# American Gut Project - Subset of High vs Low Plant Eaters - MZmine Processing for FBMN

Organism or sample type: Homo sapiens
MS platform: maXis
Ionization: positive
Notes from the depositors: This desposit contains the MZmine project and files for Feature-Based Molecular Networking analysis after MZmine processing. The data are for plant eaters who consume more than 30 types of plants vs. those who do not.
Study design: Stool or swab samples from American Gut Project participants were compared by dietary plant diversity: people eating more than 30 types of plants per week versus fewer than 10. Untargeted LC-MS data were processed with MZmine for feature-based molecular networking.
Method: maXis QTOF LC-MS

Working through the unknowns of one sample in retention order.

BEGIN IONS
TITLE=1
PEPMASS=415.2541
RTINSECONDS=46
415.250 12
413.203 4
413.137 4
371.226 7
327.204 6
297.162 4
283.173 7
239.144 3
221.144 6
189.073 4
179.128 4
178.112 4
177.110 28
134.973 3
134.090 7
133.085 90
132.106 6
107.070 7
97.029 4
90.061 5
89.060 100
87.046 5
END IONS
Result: [M+H]+ of C18H38O10, probably Nonaethylene glycol, OCCOCCOCCOCCOCCOCCOCCOCCOCCO. A better scan would help confirm this.
Peak assignments: 415.250 C18H39O10+ precursor; 371.226 C16H35O9+ (loss of C2H4O); 133.085 C6H13O3+ (piece *CCOCCOCCO); 107.070 C4H11O3+ (piece *OCCOCCO); 89.060 C4H9O2+ (piece *CCOCCO)
Ranked candidates for C18H38O10 [M+H]+: Nonaethylene glycol, OCCOCCOCCOCCOCCOCCOCCOCCOCCO (0.90); other (0.10)

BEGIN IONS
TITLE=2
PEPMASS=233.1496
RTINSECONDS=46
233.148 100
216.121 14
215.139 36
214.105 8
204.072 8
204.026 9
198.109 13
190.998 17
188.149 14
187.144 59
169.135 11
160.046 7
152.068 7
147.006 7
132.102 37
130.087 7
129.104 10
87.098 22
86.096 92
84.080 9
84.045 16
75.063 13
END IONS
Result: Candidate ion formulas, none certain: C10H21N2O4+ 0.88. If right, neutral C10H20N2O4, [M+H]+. Assuming C10H21N2O4+: fragment formulas: 215.139 C10H19N2O3+, 187.144 C9H19N2O2+, 132.102 C6H14NO2+, 130.087 C6H12NO2+, 86.096 C5H12N+, 84.080 C5H10N+, 84.045 C4H6NO+. Neutral losses: H2O to 215.139, CH2O2 to 187.144.

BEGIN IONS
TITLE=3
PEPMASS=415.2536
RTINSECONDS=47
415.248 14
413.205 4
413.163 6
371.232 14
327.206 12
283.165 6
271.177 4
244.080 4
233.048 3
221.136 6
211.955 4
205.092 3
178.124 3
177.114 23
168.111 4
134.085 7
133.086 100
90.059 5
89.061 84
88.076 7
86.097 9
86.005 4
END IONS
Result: [M+H]+ of C18H38O10, probably Nonaethylene glycol, OCCOCCOCCOCCOCCOCCOCCOCCOCCO. A better scan would help confirm this.
Peak assignments: 133.086 C6H13O3+ (piece *CCOCCOCCO); 89.061 C4H9O2+ (piece *CCOCCO)
Ranked candidates for C18H38O10 [M+H]+: Nonaethylene glycol, OCCOCCOCCOCCOCCOCCOCCOCCOCCO (0.90); other (0.10)

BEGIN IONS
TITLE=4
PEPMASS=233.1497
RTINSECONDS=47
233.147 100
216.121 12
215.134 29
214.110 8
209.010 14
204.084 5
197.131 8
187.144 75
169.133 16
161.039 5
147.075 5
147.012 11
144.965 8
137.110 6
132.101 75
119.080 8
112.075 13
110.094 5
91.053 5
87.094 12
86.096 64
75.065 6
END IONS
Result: Candidate ion formulas, none certain: C10H21N2O4+ 0.86. If right, neutral C10H20N2O4, [M+H]+. Assuming C10H21N2O4+: fragments: 187.144 C9H19N2O2+, 169.133 C9H17N2O+, 132.101 C6H14NO2+, 112.075 C6H10NO+, 86.096 C5H12N+. Neutral losses: CH2O2 to 187.144, CH2O2 + H2O to 169.133.

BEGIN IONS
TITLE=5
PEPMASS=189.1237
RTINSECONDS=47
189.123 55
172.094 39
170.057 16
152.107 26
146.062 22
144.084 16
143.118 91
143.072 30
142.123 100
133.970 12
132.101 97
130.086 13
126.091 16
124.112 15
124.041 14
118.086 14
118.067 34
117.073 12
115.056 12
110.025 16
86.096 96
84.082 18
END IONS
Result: Ion C8H17N2O3+, likely [M+H]+ of C8H16N2O3; structure open.

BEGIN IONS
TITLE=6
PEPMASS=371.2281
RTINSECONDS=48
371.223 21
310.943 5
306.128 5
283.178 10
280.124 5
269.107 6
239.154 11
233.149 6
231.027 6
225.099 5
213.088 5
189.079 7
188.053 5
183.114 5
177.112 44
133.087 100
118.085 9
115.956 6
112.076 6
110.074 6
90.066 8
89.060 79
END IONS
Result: Best ion formula, uncertain: C16H35O9+.
Peak assignments: 371.223 C16H35O9+ precursor; 177.112 C8H17O4+; 133.087 C6H13O3+; 89.060 C4H9O2+

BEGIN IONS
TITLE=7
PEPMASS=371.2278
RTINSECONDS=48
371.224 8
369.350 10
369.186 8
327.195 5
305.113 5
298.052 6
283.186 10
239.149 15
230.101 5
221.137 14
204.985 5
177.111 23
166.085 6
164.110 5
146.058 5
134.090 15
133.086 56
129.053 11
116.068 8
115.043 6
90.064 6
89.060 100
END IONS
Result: Best ion formula, uncertain: C16H35O9+.
Peak assignments: 371.224 C16H35O9+ precursor; 239.149 C10H23O6+; 177.111 C8H17O4+; 133.086 C6H13O3+; 89.060 C4H9O2+

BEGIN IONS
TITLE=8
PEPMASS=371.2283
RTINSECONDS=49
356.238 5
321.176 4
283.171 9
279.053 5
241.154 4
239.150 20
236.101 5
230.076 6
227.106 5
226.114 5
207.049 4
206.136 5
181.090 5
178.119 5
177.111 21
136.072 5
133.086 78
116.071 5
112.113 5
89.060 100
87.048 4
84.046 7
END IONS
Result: Best ion formula, uncertain: C16H35O9+.
Peak assignments: 239.150 C10H23O6+; 177.111 C8H17O4+; 133.086 C6H13O3+; 89.060 C4H9O2+

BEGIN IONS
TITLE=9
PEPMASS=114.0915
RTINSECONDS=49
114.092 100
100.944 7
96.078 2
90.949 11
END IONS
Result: Ion formula C6H12NO+; adduct and structure open. A better scan would help confirm this.

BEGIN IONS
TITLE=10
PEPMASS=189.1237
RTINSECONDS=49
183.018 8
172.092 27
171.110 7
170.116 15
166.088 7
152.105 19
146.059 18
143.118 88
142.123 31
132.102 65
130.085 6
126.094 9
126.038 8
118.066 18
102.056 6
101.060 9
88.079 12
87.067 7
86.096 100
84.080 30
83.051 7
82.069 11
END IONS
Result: Ion C8H17N2O3+, likely [M+H]+ of C8H16N2O3; structure open.
Peak assignments: 143.118 C7H15N2O+ (loss of CH2O2); 132.102 C6H14NO2+ (loss of C2H3NO); 130.085 C6H12NO2+ (loss of C2H5NO); 118.066 C8H8N+ (loss of H9NO3); 102.056 C4H8NO2+ (loss of C4H9NO); 101.060 C5H9O2+ (loss of C3H8N2O); 86.096 C5H12N+
Ranked candidates for C8H16N2O3 [M+H]+: Gly-Leu, CC(C)CC(NC(=O)CN)C(=O)O (0.17); Gly-Ile, CCC(C)C(NC(=O)CN)C(=O)O (0.10); other (0.73)

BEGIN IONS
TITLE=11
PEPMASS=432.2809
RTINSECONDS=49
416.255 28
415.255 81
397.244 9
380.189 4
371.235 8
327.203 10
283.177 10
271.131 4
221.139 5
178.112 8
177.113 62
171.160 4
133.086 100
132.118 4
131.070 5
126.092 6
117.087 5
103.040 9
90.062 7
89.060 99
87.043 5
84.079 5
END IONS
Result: [M+NH4]+ of C18H38O10, probably Nonaethylene glycol, OCCOCCOCCOCCOCCOCCOCCOCCOCCO.
Peak assignments: 415.255 C18H39O10+ (loss of NH3); 397.244 C18H37O9+ (loss of H2O + NH3); 221.139 C10H21O5+ (piece *CCOCCOCCOCCOCCO); 177.113 C8H17O4+ (piece *CCOCCOCCOCCO); 133.086 C6H13O3+ (piece *CCOCCOCCO); 131.070 C6H11O3+; 103.040 C4H7O3+; 89.060 C4H9O2+ (piece *CCOCCO); 87.043 C4H7O2+
Ranked candidates for C18H38O10 [M+NH4]+: Nonaethylene glycol, OCCOCCOCCOCCOCCOCCOCCOCCOCCO (0.84); other (0.16)

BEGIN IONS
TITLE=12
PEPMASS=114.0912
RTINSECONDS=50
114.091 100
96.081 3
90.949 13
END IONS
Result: Ion formula C6H12NO+; adduct and structure open. A better scan would help confirm this.

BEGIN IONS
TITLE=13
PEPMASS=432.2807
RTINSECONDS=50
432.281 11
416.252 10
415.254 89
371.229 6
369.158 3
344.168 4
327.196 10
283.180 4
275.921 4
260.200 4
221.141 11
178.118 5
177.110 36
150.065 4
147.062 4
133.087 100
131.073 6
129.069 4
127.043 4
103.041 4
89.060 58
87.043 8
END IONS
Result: [M+NH4]+ of C18H38O10, probably Nonaethylene glycol, OCCOCCOCCOCCOCCOCCOCCOCCOCCO.
Peak assignments: 432.281 C18H42NO10+ precursor; 415.254 C18H39O10+ (loss of NH3); 371.229 C16H35O9+ (piece *OCCOCCOCCOCCOCCOCCOCCOCCO); 221.141 C13H19NO2+•; 133.087 C6H13O3+ (piece *CCOCCOCCO); 89.060 C4H9O2+ (piece *CCOCCO); 87.043 C4H7O2+
Ranked candidates for C18H38O10 [M+NH4]+: Nonaethylene glycol, OCCOCCOCCOCCOCCOCCOCCOCCOCCO (0.84); other (0.16)

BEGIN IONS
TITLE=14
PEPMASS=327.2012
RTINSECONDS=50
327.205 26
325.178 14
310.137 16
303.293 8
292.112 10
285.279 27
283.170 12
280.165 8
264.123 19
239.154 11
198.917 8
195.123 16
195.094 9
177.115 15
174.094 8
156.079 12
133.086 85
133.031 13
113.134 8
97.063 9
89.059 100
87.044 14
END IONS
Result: [M+H]+ of C14H30O8, probably heptaethylene glycol, OCCOCCOCCOCCOCCOCCOCCO.
Peak assignments: 327.205 C14H31O8+ precursor; 195.123 C8H19O5+ (piece *OCCOCCOCCOCCO); 133.086 C6H13O3+ (piece *CCOCCOCCO); 89.059 C4H9O2+ (piece *CCOCCO); 87.044 C4H7O2+
Ranked candidates for C14H30O8 [M+H]+: heptaethylene glycol, OCCOCCOCCOCCOCCOCCOCCO (0.73); other (0.27)

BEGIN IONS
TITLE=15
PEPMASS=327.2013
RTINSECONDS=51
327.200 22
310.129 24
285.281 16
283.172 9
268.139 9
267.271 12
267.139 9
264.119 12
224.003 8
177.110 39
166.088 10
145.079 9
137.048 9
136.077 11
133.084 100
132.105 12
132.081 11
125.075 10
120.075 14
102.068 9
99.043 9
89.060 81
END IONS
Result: Best ion formula, uncertain: C14H31O8+.

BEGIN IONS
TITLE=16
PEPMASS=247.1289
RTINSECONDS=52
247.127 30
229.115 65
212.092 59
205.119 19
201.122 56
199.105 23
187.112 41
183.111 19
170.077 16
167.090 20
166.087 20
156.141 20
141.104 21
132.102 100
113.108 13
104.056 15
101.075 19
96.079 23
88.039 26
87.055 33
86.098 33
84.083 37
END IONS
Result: Ion formula C10H19N2O5+; adduct and structure open. A better scan would help confirm this.

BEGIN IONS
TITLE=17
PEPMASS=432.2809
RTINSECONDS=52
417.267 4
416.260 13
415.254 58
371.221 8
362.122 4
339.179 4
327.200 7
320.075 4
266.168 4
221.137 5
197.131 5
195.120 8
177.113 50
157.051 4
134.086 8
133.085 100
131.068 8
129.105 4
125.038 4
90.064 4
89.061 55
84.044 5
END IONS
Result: Best ion formula, uncertain: C18H42NO10+. A better scan would help confirm this.
Peak assignments: 415.254 C18H39O10+ (loss of NH3); 327.200 C14H31O8+; 177.113 C8H17O4+; 89.061 C4H9O2+; 84.044 C4H6NO+

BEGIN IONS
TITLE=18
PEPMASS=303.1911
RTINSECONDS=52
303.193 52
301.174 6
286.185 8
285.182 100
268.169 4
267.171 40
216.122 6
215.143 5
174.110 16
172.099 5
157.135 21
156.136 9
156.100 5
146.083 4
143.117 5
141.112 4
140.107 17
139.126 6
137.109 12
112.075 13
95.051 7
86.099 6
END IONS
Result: Best ion formula, uncertain: C14H27N2O5+.
Peak assignments: 303.193 C14H27N2O5+ precursor; 285.182 C14H25N2O4+ (loss of H2O); 267.171 C14H23N2O3+ (loss of 2 H2O); 216.122 C10H18NO4+ (loss of C4H9NO); 140.107 C8H14NO+; 112.075 C6H10NO+

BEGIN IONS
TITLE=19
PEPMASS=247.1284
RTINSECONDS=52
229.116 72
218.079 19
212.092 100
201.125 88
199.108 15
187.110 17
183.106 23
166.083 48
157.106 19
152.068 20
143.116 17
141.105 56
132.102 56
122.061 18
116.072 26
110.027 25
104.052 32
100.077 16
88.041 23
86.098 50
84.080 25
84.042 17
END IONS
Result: Ion C10H19N2O5+, likely [M+H]+ of C10H18N2O5; structure open.

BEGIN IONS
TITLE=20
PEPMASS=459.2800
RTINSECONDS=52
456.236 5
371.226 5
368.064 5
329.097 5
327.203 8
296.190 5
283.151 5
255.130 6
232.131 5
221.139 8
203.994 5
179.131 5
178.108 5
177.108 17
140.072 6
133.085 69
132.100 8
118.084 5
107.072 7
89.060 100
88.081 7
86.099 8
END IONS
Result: [M+H]+ of C20H42O11, probably decaethylene glycol, OCCOCCOCCOCCOCCOCCOCCOCCOCCOCCO. Class: Organooxygen compounds.
Peak assignments: 327.203 C14H31O8+ (piece *OCCOCCOCCOCCOCCOCCOCCO); 221.139 C10H21O5+ (piece *CCOCCOCCOCCOCCO); 89.060 C4H9O2+ (piece *CCOCCO)
Ranked candidates for C20H42O11 [M+H]+: decaethylene glycol, OCCOCCOCCOCCOCCOCCOCCOCCOCCOCCO (0.82); other (0.18)

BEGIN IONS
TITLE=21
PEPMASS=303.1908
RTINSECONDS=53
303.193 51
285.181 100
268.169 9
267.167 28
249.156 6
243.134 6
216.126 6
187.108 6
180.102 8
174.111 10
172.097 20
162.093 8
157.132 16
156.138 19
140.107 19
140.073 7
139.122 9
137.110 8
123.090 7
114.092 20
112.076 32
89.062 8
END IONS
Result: Candidate ion formulas, none certain: C14H27N2O5+ 0.77. If right, neutral C14H26N2O5, [M+H]+. Assuming C14H27N2O5+: peaks explained: 285.181 C14H25N2O4+, 243.134 C11H19N2O4+, 187.108 C8H15N2O3+, 172.097 C8H14NO3+, 156.138 C9H18NO+, 140.107 C8H14NO+, 114.092 C6H12NO+, 112.076 C6H10NO+. Neutral losses: H2O to 285.181, C6H10O4 to 157.132.

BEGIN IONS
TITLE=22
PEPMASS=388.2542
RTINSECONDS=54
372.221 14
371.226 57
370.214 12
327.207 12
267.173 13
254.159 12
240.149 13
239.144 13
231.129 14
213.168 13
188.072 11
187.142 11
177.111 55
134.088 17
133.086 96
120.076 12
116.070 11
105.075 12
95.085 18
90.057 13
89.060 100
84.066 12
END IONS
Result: [M+NH4]+ of C16H34O9, probably Octaethylene glycol, OCCOCCOCCOCCOCCOCCOCCOCCO.
Peak assignments: 371.226 C16H35O9+ (loss of NH3); 254.159 C10H24NO6+; 133.086 C6H13O3+ (piece *CCOCCOCCO); 95.085 C7H11+; 89.060 C4H9O2+ (piece *CCOCCO)
Ranked candidates for C16H34O9 [M+NH4]+: Octaethylene glycol, OCCOCCOCCOCCOCCOCCOCCOCCO (0.83); other (0.17)
